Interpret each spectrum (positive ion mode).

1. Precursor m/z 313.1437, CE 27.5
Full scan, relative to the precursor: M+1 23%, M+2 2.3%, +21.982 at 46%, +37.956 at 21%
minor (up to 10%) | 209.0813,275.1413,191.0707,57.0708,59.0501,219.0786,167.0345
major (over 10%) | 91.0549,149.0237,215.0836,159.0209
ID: [M+H]+ of C19H20O4; probably Benzyl butyl phthalate, CCCCOC(=O)c1ccccc1C(=O)OCc1ccccc1 or a near isomer. Class: Benzene and substituted derivatives. Observed at 678 s.
Candidates for C19H20O4 [M+H]+, with the chance of each: Benzyl butyl phthalate, CCCCOC(=O)c1ccccc1C(=O)OCc1ccccc1, p=0.83 | other, p=0.17
Peak assignments: m/z 57.0708 C4H9+ | m/z 91.0549 C7H7+ | m/z 149.0237 C8H5O3+ | m/z 191.0707 C11H11O3+ | m/z 209.0813 C11H13O4+

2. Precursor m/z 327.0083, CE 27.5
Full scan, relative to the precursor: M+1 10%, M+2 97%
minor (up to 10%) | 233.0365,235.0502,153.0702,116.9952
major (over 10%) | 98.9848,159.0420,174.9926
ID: Best ion formula, uncertain: C9H19Cl3O4P+. Observed at 675 s.

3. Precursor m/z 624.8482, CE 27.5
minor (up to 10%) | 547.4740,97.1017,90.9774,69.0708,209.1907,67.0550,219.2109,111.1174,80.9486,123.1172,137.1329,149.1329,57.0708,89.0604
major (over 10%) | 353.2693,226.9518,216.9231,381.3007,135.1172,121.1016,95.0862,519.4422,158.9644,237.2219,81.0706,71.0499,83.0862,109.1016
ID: Reads as inorganic or metal-containing ion. A better scan would help confirm this. The spectrum may be mixed. Observed at 678 s.

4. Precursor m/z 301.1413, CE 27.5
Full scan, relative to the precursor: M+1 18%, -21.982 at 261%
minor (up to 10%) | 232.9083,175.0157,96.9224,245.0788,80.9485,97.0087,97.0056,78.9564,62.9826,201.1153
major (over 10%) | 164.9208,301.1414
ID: The ion is C16H22NaO4+. Another ion of the same compound would help confirm this. Much of the strong signal is not assigned to this ion. Observed at 674 s.

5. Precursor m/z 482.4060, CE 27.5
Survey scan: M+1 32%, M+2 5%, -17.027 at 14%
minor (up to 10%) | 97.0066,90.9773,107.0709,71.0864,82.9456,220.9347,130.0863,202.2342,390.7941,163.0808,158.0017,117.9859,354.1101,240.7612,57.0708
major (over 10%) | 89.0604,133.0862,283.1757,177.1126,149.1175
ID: C25H56NO7+; most likely C25H52O7 as [M+NH4]+. No structure assigned. Class: Organooxygen compounds. Observed at 672 s.
Candidates for C25H52O7 [M+NH4]+, with the chance of each: CCCCCCCCCCCCCOCCOCCOCCOCCOCCOCCO, p=0.27 | CCCCCCCCCCCC(C)OCCOCCOCCOCCOCCOCCO (in silico), p=0.08 | other, p=0.65
Peak assignments: m/z 57.0708 C4H9+ | m/z 71.0864 C5H11+ | m/z 107.0709 C4H11O3+ | m/z 149.1175 C7H17O3+ | m/z 283.1757 C12H27O7+

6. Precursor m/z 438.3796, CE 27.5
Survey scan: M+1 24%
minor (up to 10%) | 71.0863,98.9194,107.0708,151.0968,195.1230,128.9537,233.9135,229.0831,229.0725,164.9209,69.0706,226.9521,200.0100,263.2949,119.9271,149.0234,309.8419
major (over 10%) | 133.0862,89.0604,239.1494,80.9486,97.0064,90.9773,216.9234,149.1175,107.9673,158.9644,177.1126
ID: C23H52NO6+; most likely C23H48O6 as [M+NH4]+. No structure assigned. Class: Organooxygen compounds. Observed at 677 s.
Candidates for C23H48O6 [M+NH4]+, with the chance of each: 2-[2-[2-[2-(2-tridecoxyethoxy)ethoxy]ethoxy]ethoxy]ethanol, CCCCCCCCCCCCCOCCOCCOCCOCCOCCO, p=0.30 | CCCCCCCCCCCC(C)OCCOCCOCCOCCOCCO (in silico), p=0.07 | other, p=0.63
Peak assignments: m/z 69.0706 C5H9+ | m/z 71.0863 C5H11+ | m/z 107.0708 C4H11O3+ | m/z 149.1175 C7H17O3+ | m/z 151.0968 C6H15O4+ | m/z 195.1230 C8H19O5+ | m/z 239.1494 C10H23O6+

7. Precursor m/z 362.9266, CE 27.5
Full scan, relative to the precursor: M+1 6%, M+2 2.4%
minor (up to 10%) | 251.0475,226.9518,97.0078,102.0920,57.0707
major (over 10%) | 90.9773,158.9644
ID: Reads as salt cluster ion (C5H5O10Na6+). Observed at 679 s.

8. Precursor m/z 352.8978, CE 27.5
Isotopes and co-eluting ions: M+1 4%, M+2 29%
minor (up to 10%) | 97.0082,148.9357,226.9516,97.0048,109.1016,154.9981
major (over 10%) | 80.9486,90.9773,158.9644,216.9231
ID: Reads as inorganic or metal-containing ion. Observed at 676 s.

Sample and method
Organism or sample type: Homo sapiens
Acquired on: Thermo Q Exactive Orbitrap
This injection: time: day 19; treatment: adipogenic differentiation cocktail; method: hexane phase; reversed phase C18; positive mode; strain: TERT-hWA; extract: hexane phase; material: Adipocyte spheroids
Project: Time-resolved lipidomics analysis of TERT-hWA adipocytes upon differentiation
